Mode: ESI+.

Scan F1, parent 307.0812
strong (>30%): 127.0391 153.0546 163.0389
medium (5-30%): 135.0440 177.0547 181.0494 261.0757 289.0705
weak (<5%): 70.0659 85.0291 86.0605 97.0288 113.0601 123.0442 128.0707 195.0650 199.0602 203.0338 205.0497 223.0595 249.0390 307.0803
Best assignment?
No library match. No confident formula. Low-mass fragments fit 127.0391 C6H7O3+. Retention 1.7 min.

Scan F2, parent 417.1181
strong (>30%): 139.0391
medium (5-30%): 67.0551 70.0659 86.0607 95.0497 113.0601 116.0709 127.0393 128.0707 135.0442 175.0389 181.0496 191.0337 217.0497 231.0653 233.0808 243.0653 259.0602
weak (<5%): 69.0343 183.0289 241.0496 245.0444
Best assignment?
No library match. No confident formula. Low-mass fragments fit 139.0391 C7H7O3+, 128.0707 C6H10NO2+, 127.0393 C6H7O3+, 116.0709 C5H10NO2+, 113.0601 C6H9O2+, 95.0497 C6H7O+, 86.0607 C4H8NO+. Retention 1.7 min.

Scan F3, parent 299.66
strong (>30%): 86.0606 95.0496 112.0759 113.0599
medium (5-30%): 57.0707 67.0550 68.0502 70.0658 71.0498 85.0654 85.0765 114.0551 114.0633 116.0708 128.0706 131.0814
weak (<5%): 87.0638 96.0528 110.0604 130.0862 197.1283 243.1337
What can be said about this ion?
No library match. No confident formula. Low-mass fragments fit 95.0496 C6H7O+, 86.0606 C4H8NO+, 85.0765 C4H9N2+, 85.0654 C5H9O+, 71.0498 C4H7O+, 70.0658 C4H8N+, 68.0502 C4H6N+. Retention 1.7 min.

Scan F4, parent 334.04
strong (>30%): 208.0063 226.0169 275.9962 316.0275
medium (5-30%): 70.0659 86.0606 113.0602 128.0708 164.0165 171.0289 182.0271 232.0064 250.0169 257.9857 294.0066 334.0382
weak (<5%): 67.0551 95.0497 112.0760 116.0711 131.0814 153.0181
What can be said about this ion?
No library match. No confident formula. Low-mass fragments fit 128.0708 C6H10NO2+, 113.0602 C6H9O2+, 86.0606 C4H8NO+. Retention 1.7 min.

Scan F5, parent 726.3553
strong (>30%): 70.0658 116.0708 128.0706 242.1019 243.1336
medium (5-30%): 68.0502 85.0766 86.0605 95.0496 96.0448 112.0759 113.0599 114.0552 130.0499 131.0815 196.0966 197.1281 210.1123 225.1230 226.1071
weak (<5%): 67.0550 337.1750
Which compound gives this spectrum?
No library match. No confident formula. Low-mass fragments fit 130.0499 C5H8NO3+, 128.0706 C6H10NO2+, 116.0708 C5H10NO2+, 114.0552 C5H8NO2+, 113.0599 C6H9O2+, 112.0759 C6H10NO+, 96.0448 C5H6NO+, 95.0496 C6H7O+, 86.0605 C4H8NO+, 85.0766 C4H9N2+, 70.0658 C4H8N+, 68.0502 C4H6N+. Retention 1.7 min.

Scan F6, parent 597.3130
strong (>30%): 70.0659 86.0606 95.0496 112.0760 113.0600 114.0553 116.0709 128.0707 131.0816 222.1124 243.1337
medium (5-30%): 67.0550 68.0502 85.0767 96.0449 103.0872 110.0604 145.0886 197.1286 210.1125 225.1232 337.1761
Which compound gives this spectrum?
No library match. No confident formula. Low-mass fragments fit 131.0816 C5H11N2O2+, 128.0707 C6H10NO2+, 116.0709 C5H10NO2+, 114.0553 C5H8NO2+, 113.0600 C6H9O2+, 112.0760 C6H10NO+, 110.0604 C6H8NO+, 103.0872 C4H11N2O+, 96.0449 C5H6NO+, 95.0496 C6H7O+, 86.0606 C4H8NO+, 85.0767 C4H9N2+. Retention 1.7 min.

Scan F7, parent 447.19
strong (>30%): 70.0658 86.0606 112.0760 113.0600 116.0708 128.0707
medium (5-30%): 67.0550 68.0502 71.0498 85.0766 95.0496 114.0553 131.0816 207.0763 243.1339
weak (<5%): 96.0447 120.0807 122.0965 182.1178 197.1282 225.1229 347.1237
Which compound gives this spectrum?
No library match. No confident formula. Low-mass fragments fit 131.0816 C5H11N2O2+, 128.0707 C6H10NO2+, 116.0708 C5H10NO2+, 114.0553 C5H8NO2+, 113.0600 C6H9O2+, 112.0760 C6H10NO+, 95.0496 C6H7O+, 86.0606 C4H8NO+, 85.0766 C4H9N2+, 71.0498 C4H7O+, 70.0658 C4H8N+, 68.0502 C4H6N+. Retention 1.7 min.

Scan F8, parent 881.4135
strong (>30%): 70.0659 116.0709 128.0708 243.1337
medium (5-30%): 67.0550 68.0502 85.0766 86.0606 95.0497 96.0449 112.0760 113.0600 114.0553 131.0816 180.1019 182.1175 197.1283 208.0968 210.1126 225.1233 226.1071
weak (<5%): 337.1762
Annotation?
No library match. No confident formula. Low-mass fragments fit 131.0816 C5H11N2O2+, 128.0708 C6H10NO2+, 116.0709 C5H10NO2+, 114.0553 C5H8NO2+, 113.0600 C6H9O2+, 112.0760 C6H10NO+, 96.0449 C5H6NO+, 95.0497 C6H7O+, 86.0606 C4H8NO+, 85.0766 C4H9N2+. Retention 1.7 min.

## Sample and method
Organism: Penicillium sp.
Instrument: Q-Exactive Plus
Preparation in this study: Q-Exactive Plus, data-dependent MS2, positive mode.
Medium: potato dextrose broth, SPE-depleted
Method: Q-Exactive Plus, ddMS2, positive mode
Title: Penicillium sp SPE DepletedMedia
MassIVE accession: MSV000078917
